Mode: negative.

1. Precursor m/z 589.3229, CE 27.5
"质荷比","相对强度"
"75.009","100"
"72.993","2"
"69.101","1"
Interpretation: Tentative composition C29H49O12-.

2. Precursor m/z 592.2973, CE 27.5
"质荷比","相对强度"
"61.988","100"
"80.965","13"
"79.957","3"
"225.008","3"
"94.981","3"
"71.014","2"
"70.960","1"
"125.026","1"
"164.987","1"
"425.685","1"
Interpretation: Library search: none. Ranked ion formulas (unconfirmed): C28H50NO8S2- (87% of fragment height).

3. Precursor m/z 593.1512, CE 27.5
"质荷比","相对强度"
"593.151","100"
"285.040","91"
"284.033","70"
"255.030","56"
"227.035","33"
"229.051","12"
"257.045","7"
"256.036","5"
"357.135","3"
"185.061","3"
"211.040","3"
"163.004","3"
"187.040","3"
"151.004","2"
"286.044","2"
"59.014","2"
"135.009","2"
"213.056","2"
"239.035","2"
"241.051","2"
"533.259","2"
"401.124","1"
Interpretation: [M-H]- of C27H30O15; a weak lead is kaempferol-3-O-rutinoside, CC1OC(OCC2OC(Oc3c(-c4ccc(O)cc4)oc4cc(O)cc(O)c4c3=O)C(O)C(O)C2O)C(O)C(O)C1O or something close to it.
Structure candidates for C27H30O15 [M-H]-, most likely first: kaempferol-3-O-rutinoside, CC1OC(OCC2OC(Oc3c(-c4ccc(O)cc4)oc4cc(O)cc(O)c4c3=O)C(O)C(O)C2O)C(O)C(O)C1O, p=0.67; Kaempferol-3-O-glucoside-3''-rhamnoside, CC1OC(OC2C(O)C(CO)OC(Oc3c(-c4ccc(O)cc4)oc4cc(O)cc(O)c4c3=O)C2O)C(O)C(O)C1O, p=0.03; Kaempferol-7-O-neohesperidoside, CC1OC(OC2C(Oc3c(-c4ccc(O)cc4)oc4cc(O)cc(O)c4c3=O)OC(CO)C(O)C2O)C(O)C(O)C1O, p=0.03; something else, p=0.27

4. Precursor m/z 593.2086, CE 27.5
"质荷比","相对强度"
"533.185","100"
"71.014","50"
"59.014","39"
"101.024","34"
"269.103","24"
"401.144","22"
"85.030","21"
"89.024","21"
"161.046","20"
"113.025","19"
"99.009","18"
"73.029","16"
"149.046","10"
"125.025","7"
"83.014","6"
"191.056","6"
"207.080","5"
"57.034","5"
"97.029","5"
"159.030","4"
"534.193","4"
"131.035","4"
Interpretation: Ion C25H37O16-, likely [M+CH3COO]- of C23H34O14; structure open.

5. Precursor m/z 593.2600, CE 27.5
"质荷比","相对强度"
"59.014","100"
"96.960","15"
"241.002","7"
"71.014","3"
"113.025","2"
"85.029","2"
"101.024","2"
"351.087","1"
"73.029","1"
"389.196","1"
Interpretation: Tentative composition C30H41O12-.

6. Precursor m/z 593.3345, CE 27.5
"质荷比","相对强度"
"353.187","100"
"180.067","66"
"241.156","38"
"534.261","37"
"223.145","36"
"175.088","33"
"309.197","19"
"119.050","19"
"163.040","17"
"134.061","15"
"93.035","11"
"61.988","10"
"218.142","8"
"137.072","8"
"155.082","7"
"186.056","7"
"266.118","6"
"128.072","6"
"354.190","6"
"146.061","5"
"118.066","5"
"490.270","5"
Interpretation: Tentative composition C33H45N4O6-.

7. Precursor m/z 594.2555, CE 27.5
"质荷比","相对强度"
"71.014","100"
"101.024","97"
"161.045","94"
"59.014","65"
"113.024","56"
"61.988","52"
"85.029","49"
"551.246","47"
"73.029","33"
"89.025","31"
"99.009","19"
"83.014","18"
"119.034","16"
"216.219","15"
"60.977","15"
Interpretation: Tentative composition C29H40NO12-.

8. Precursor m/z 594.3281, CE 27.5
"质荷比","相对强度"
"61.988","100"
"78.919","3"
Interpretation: Tentative composition C31H48NO10-.

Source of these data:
Study organism: Rostellularia procumbens
MS platform: Q Exactive
Study: Reference metabolome of Rostellularia procumbens, several tissues, redundant spectra removed
